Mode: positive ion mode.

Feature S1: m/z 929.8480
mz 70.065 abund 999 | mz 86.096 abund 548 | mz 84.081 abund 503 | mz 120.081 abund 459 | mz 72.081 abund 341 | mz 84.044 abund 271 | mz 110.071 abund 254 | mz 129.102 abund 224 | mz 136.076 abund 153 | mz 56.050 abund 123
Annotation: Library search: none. No confident formula. Small ions: 136.076 C8H10NO+, 110.071 C5H8N3+, 86.096 C5H12N+, 84.081 C5H10N+, 84.044 C4H6NO+, 72.081 C4H10N+, 70.065 C4H8N+, 56.050 C3H6N+. Commonly read as 136.076 (tyrosine immonium), 110.071 (histidine immonium), 86.096 (leucine or isoleucine immonium), though other structures fit. It comes off at 5.3 min.

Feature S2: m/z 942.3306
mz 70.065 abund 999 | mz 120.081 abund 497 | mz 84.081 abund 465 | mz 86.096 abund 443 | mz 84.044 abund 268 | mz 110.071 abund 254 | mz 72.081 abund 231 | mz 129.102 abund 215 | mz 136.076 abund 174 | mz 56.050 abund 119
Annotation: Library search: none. No confident formula. Small ions: 136.076 C8H10NO+, 110.071 C5H8N3+, 86.096 C5H12N+, 84.081 C5H10N+, 84.044 C4H6NO+, 72.081 C4H10N+, 70.065 C4H8N+, 56.050 C3H6N+. Commonly read as 136.076 (tyrosine immonium), 110.071 (histidine immonium), 86.096 (leucine or isoleucine immonium), though other structures fit. It comes off at 5.3 min.

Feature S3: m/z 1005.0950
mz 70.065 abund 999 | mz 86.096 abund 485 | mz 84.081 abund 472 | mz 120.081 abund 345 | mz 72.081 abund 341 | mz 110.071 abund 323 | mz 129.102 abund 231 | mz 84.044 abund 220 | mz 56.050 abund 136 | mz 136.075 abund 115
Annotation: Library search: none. No confident formula. Small ions: 136.075 C8H10NO+, 110.071 C5H8N3+, 86.096 C5H12N+, 84.081 C5H10N+, 84.044 C4H6NO+, 72.081 C4H10N+, 70.065 C4H8N+, 56.050 C3H6N+. Commonly read as 110.071 (histidine immonium), 86.096 (leucine or isoleucine immonium), 84.081 (lysine or pipecolate immonium), though other structures fit. It comes off at 5.3 min.

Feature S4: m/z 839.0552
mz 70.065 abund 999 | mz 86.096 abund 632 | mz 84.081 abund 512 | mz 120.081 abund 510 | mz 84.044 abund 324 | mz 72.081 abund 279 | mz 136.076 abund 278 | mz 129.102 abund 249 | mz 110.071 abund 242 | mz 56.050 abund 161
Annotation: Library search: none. No confident formula. Small ions: 136.076 C8H10NO+, 110.071 C5H8N3+, 86.096 C5H12N+, 84.081 C5H10N+, 84.044 C4H6NO+, 72.081 C4H10N+, 70.065 C4H8N+, 56.050 C3H6N+. Commonly read as 136.076 (tyrosine immonium), 110.071 (histidine immonium), 86.096 (leucine or isoleucine immonium), though other structures fit. It comes off at 5.3 min.

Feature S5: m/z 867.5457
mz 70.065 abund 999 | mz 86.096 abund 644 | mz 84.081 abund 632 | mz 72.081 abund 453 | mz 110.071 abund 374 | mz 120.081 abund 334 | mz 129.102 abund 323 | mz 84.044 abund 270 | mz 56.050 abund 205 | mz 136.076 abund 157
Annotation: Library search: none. No confident formula. Small ions: 136.076 C8H10NO+, 110.071 C5H8N3+, 86.096 C5H12N+, 84.081 C5H10N+, 84.044 C4H6NO+, 72.081 C4H10N+, 70.065 C4H8N+, 56.050 C3H6N+. Commonly read as 136.076 (tyrosine immonium), 110.071 (histidine immonium), 86.096 (leucine or isoleucine immonium), though other structures fit. It comes off at 5.3 min.

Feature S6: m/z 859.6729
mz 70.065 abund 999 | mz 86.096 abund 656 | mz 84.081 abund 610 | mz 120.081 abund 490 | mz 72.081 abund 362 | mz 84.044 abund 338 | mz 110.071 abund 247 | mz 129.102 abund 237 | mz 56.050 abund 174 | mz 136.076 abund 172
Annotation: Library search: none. No confident formula. Small ions: 136.076 C8H10NO+, 110.071 C5H8N3+, 86.096 C5H12N+, 84.081 C5H10N+, 84.044 C4H6NO+, 72.081 C4H10N+, 70.065 C4H8N+, 56.050 C3H6N+. Commonly read as 136.076 (tyrosine immonium), 110.071 (histidine immonium), 86.096 (leucine or isoleucine immonium), though other structures fit. It comes off at 5.3 min.

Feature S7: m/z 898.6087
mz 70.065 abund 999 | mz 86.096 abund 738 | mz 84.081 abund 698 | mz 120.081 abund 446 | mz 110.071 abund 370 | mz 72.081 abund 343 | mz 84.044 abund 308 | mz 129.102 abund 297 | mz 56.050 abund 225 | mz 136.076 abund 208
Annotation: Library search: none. No confident formula. Small ions: 136.076 C8H10NO+, 110.071 C5H8N3+, 86.096 C5H12N+, 84.081 C5H10N+, 84.044 C4H6NO+, 72.081 C4H10N+, 70.065 C4H8N+, 56.050 C3H6N+. Commonly read as 136.076 (tyrosine immonium), 110.071 (histidine immonium), 86.096 (leucine or isoleucine immonium), though other structures fit. It comes off at 5.3 min.

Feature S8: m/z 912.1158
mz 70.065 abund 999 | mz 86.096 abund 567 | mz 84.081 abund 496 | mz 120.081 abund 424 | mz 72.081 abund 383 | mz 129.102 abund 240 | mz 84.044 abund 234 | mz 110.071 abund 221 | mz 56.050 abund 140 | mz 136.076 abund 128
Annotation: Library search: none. No confident formula. Small ions: 136.076 C8H10NO+, 110.071 C5H8N3+, 86.096 C5H12N+, 84.081 C5H10N+, 84.044 C4H6NO+, 72.081 C4H10N+, 70.065 C4H8N+, 56.050 C3H6N+. Commonly read as 110.071 (histidine immonium), 86.096 (leucine or isoleucine immonium), 84.081 (lysine or pipecolate immonium), though other structures fit. It comes off at 5.3 min.

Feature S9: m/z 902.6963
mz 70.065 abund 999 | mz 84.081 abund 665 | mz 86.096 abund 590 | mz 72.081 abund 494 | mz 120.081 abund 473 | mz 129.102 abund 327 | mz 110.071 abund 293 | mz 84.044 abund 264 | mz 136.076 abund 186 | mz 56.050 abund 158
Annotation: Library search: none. No confident formula. Small ions: 136.076 C8H10NO+, 110.071 C5H8N3+, 86.096 C5H12N+, 84.081 C5H10N+, 84.044 C4H6NO+, 72.081 C4H10N+, 70.065 C4H8N+, 56.050 C3H6N+. Commonly read as 136.076 (tyrosine immonium), 110.071 (histidine immonium), 86.096 (leucine or isoleucine immonium), though other structures fit. It comes off at 5.3 min.

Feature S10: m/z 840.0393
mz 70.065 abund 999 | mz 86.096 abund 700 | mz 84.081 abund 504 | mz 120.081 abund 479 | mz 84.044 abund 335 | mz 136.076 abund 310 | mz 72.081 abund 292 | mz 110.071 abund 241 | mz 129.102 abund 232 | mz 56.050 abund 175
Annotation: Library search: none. No confident formula. Small ions: 136.076 C8H10NO+, 110.071 C5H8N3+, 86.096 C5H12N+, 84.081 C5H10N+, 84.044 C4H6NO+, 72.081 C4H10N+, 70.065 C4H8N+, 56.050 C3H6N+. Commonly read as 136.076 (tyrosine immonium), 110.071 (histidine immonium), 86.096 (leucine or isoleucine immonium), though other structures fit. It comes off at 5.3 min.

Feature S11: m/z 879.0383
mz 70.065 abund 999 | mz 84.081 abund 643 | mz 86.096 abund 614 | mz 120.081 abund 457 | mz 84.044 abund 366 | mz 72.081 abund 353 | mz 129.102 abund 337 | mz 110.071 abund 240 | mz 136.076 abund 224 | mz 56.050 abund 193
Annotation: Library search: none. No confident formula. Small ions: 136.076 C8H10NO+, 110.071 C5H8N3+, 86.096 C5H12N+, 84.081 C5H10N+, 84.044 C4H6NO+, 72.081 C4H10N+, 70.065 C4H8N+, 56.050 C3H6N+. Commonly read as 136.076 (tyrosine immonium), 110.071 (histidine immonium), 86.096 (leucine or isoleucine immonium), though other structures fit. It comes off at 5.3 min.

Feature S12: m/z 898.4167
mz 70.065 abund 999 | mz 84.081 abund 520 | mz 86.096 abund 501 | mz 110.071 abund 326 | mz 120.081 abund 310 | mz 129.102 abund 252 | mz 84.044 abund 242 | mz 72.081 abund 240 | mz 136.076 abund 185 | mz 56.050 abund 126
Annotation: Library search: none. No confident formula. Small ions: 136.076 C8H10NO+, 110.071 C5H8N3+, 86.096 C5H12N+, 84.081 C5H10N+, 84.044 C4H6NO+, 72.081 C4H10N+, 70.065 C4H8N+, 56.050 C3H6N+. Commonly read as 136.076 (tyrosine immonium), 110.071 (histidine immonium), 86.096 (leucine or isoleucine immonium), though other structures fit. It comes off at 5.3 min.

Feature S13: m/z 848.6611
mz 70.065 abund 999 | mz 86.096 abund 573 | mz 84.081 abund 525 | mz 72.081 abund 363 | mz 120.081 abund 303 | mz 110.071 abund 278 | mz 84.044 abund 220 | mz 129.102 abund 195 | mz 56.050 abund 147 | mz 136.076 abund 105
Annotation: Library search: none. No confident formula. Small ions: 136.076 C8H10NO+, 110.071 C5H8N3+, 86.096 C5H12N+, 84.081 C5H10N+, 84.044 C4H6NO+, 72.081 C4H10N+, 70.065 C4H8N+, 56.050 C3H6N+. Commonly read as 110.071 (histidine immonium), 86.096 (leucine or isoleucine immonium), 84.081 (lysine or pipecolate immonium), though other structures fit. It comes off at 5.3 min.

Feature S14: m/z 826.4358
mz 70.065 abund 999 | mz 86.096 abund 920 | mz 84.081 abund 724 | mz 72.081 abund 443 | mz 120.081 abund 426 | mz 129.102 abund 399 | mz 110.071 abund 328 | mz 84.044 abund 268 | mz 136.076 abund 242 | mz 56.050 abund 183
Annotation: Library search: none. No confident formula. Small ions: 136.076 C8H10NO+, 110.071 C5H8N3+, 86.096 C5H12N+, 84.081 C5H10N+, 84.044 C4H6NO+, 72.081 C4H10N+, 70.065 C4H8N+, 56.050 C3H6N+. Commonly read as 136.076 (tyrosine immonium), 110.071 (histidine immonium), 86.096 (leucine or isoleucine immonium), though other structures fit. It comes off at 5.3 min.

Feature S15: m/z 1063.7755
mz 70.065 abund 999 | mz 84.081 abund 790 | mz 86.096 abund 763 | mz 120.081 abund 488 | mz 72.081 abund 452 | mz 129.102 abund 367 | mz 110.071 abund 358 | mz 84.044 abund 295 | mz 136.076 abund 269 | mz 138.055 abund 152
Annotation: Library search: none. No confident formula. Small ions: 138.055 C7H8NO2+, 136.076 C8H10NO+, 110.071 C5H8N3+, 86.096 C5H12N+, 84.081 C5H10N+, 84.044 C4H6NO+, 72.081 C4H10N+, 70.065 C4H8N+. Commonly read as 136.076 (tyrosine immonium), 110.071 (histidine immonium), 86.096 (leucine or isoleucine immonium), though other structures fit. It comes off at 5.3 min.

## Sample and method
Source: Mus musculus
MS platform: Q Exactive
Material: liver
Extract: 70% methanol
Genotype: Baat knockout
Study: BAAT knockout mouse metabolome
Keywords: Mouse, bile acid, BAAT
